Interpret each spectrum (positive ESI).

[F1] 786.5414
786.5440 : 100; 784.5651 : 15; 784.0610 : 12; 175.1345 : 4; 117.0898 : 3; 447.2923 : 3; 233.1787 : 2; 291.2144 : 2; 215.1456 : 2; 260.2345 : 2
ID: Ion formula probably C46H77NO7P+. A better scan would help confirm this. Observed at 8.5 min.

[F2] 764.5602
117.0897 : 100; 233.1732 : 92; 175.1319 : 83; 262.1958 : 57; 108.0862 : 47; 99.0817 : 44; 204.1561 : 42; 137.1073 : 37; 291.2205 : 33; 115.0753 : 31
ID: Ion formula probably C44H79NO7P+. A better scan would help confirm this. Observed at 8.6 min.

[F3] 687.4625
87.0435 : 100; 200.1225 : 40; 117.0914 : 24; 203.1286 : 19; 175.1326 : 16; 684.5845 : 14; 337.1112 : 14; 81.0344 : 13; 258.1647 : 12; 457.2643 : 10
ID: Fragments with one fitting formula: 117.0914 C6H13O2+, 87.0435 C4H7O2+. Observed at 8.5 min.

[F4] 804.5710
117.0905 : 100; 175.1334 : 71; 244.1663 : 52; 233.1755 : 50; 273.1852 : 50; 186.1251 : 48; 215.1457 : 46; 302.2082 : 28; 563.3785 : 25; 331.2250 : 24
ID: Not annotated. Observed at 8.7 min.

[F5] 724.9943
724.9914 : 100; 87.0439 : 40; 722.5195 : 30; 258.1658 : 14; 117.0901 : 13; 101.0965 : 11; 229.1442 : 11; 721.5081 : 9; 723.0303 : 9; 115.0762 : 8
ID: Fragments with one fitting formula: 101.0965 C6H13O+, 87.0439 C4H7O2+. Observed at 8.6 min.

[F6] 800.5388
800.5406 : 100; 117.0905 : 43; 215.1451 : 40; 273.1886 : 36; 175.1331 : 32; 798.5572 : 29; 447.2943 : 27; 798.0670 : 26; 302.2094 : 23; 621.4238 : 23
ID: Ion formula probably C43H79NO10P+. A better scan would help confirm this. Observed at 8.8 min.

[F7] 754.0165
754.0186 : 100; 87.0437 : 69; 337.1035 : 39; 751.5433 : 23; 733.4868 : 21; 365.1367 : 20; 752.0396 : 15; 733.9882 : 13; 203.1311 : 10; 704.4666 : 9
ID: Fragments with one fitting formula: 87.0437 C4H7O2+. Observed at 8.7 min.

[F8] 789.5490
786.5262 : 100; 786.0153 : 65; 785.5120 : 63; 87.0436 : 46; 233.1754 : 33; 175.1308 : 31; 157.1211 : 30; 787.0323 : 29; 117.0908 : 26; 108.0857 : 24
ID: Fragments with one fitting formula: 87.0436 C4H7O2+. Observed at 8.8 min.

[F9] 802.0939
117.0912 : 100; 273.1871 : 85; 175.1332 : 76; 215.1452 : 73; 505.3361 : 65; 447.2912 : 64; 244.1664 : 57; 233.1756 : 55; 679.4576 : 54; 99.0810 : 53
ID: Fragments with one fitting formula: 117.0912 C6H13O2+, 99.0810 C6H11O+. Observed at 8.8 min.

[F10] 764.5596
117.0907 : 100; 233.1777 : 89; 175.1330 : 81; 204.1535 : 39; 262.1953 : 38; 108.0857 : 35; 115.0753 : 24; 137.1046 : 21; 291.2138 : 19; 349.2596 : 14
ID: A weak lead: PC 36:4, C44H80NO8P, [M+H-H2O]+. A better scan would help confirm this. Observed at 8.6 min.
Assigned peaks: 115.0753 C6H11O2+; 117.0907 C6H13O2+; 175.1330 C9H19O3+; 233.1777 C15H23NO+•

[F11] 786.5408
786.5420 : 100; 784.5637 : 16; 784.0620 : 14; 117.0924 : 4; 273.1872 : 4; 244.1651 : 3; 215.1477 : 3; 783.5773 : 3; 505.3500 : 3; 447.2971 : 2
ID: Ion formula probably C46H77NO7P+. A better scan would help confirm this. Observed at 8.5 min.

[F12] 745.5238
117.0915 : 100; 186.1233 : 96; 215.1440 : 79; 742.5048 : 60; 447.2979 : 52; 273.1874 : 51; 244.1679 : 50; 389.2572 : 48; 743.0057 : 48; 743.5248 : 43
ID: Fragments with one fitting formula: 117.0915 C6H13O2+. Observed at 8.5 min.

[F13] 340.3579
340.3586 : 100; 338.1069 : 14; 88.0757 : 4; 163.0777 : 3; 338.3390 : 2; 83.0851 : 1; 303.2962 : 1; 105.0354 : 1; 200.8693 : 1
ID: Ion formula probably C22H46NO+. Observed at 8.6 min.

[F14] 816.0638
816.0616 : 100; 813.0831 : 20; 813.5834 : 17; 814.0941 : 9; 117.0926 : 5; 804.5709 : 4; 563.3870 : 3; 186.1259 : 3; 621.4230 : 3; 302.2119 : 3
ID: No annotation. Observed at 8.7 min.

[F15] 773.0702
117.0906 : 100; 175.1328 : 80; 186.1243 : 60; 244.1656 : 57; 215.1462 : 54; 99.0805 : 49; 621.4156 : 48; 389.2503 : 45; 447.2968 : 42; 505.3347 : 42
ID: Fragments with one fitting formula: 99.0805 C6H11O+. Observed at 8.6 min.

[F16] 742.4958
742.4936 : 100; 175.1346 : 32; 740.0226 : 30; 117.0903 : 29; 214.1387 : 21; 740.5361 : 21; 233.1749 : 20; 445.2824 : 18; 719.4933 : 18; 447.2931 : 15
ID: Unassigned. Observed at 8.5 min.

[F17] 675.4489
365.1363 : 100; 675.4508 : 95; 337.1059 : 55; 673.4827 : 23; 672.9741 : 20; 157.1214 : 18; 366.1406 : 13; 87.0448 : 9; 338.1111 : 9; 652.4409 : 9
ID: Fragments with one fitting formula: 87.0448 C4H7O2+. Observed at 8.8 min.

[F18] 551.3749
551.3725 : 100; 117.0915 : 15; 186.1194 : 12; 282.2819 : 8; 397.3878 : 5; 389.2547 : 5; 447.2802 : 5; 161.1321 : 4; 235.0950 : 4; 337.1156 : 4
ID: Fragments with one fitting formula: 161.1321 C12H17+, 117.0915 C6H13O2+. Observed at 8.8 min.

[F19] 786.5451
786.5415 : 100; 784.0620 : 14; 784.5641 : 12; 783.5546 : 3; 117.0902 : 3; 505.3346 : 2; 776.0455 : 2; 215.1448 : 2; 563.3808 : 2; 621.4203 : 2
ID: Ion formula probably C46H77NO7P+. A better scan would help confirm this. Observed at 8.6 min.

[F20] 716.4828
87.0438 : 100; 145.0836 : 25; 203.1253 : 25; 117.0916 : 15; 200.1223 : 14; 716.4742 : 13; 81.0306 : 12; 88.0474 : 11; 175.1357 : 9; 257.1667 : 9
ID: Fragments with one fitting formula: 117.0916 C6H13O2+, 87.0438 C4H7O2+. Observed at 8.6 min.

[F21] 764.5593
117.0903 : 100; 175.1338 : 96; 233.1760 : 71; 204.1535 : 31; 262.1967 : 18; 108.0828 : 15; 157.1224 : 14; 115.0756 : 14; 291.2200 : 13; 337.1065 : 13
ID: Ion formula probably C44H79NO7P+. A better scan would help confirm this. Observed at 8.5 min.

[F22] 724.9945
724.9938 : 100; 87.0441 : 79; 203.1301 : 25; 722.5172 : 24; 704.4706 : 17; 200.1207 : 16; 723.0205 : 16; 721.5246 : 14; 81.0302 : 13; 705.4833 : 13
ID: Fragments with one fitting formula: 87.0441 C4H7O2+. Observed at 8.6 min.

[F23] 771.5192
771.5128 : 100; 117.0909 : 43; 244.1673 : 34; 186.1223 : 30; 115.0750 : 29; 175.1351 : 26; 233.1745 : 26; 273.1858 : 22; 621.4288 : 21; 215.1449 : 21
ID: Unassigned. Observed at 8.6 min.

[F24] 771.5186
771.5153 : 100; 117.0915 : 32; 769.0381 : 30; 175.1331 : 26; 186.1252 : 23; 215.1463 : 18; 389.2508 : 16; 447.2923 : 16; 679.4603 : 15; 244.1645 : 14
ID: Fragments with one fitting formula: 117.0915 C6H13O2+. Observed at 8.6 min.

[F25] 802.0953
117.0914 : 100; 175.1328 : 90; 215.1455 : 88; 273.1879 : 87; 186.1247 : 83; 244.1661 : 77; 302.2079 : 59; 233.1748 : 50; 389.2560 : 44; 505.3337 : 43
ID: Fragments with one fitting formula: 117.0914 C6H13O2+. Observed at 8.8 min.

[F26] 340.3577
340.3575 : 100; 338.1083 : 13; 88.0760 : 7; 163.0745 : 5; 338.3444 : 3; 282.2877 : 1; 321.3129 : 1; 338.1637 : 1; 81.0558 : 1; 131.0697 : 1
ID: Ion formula probably C22H46NO+. A better scan would help confirm this. Observed at 8.5 min.

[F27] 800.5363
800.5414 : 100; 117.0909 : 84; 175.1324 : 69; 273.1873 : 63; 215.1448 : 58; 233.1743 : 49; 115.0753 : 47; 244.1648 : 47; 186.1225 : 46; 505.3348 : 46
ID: Fragments with one fitting formula: 115.0753 C6H11O2+. Observed at 8.8 min.

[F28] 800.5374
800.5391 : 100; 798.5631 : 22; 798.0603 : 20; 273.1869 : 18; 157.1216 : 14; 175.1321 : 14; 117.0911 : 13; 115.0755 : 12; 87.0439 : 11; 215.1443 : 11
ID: Fragments with one fitting formula: 117.0911 C6H13O2+, 115.0755 C6H11O2+, 87.0439 C4H7O2+. Observed at 8.8 min.

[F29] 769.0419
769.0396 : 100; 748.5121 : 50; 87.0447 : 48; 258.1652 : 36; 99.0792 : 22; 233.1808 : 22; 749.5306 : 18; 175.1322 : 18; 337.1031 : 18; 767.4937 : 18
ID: Fragments with one fitting formula: 87.0447 C4H7O2+. Observed at 8.7 min.

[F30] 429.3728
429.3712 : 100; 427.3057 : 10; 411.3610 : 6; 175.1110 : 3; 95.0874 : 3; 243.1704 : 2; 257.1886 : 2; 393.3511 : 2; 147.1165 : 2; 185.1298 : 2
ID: Ion formula C29H49O2+; adduct and structure open. Observed at 8.5 min.

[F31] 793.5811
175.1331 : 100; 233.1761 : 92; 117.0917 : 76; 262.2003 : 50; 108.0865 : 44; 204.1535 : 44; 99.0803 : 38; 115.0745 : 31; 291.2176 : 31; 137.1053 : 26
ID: Fragments with one fitting formula: 117.0917 C6H13O2+. Observed at 8.7 min.

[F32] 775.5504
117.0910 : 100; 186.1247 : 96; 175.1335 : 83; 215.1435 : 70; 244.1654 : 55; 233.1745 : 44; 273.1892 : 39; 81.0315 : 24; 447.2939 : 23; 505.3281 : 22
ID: Fragments with one fitting formula: 117.0910 C6H13O2+. Observed at 8.5 min.

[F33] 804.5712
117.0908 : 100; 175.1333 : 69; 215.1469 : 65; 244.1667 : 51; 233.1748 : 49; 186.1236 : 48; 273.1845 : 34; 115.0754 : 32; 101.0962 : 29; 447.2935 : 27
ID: Fragments with one fitting formula: 115.0754 C6H11O2+, 101.0962 C6H13O+. Observed at 8.7 min.

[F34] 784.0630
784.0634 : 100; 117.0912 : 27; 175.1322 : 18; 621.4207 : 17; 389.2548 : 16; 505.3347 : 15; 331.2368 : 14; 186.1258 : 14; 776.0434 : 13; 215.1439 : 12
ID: Fragments with one fitting formula: 117.0912 C6H13O2+. Observed at 8.5 min.

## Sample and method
Source: Homo sapiens
Acquired on: maXis
This injection: material: feces
Title: Danone fermentation study
